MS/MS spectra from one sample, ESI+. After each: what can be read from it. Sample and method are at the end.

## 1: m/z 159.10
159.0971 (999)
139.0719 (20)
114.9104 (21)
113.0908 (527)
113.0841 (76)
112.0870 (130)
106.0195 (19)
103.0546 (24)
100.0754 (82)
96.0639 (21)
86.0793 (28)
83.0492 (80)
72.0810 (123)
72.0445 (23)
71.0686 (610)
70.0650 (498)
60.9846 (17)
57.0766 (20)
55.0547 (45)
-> Small ions: 112.0870 C5H10N3+, 100.0754 C5H10NO+, 83.0492 C5H7O+, 55.0547 C4H7+. No formula scored well. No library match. Eluted at 11.1 min.

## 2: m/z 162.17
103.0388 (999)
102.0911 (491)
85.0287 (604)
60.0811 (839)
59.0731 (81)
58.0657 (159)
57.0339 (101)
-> No formula scored well. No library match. Eluted at 11.1 min.

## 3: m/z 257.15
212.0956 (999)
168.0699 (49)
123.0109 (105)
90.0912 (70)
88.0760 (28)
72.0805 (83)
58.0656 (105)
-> Small ions: 90.0912 C4H12NO+, 72.0805 C4H10N+, 58.0656 C3H8N+. No formula scored well. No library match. Eluted at 11.1 min.

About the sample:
Organism or sample type: Homo sapiens
Instrument: Q Exactive
Clinical group: resistant hypertension patients
Extract: chloroform/methanol/water (1:3:1)
Material: urine
Method: pHILIC, Q Exactive, positive mode MS/MS
Smoking: NonSmoker
Study: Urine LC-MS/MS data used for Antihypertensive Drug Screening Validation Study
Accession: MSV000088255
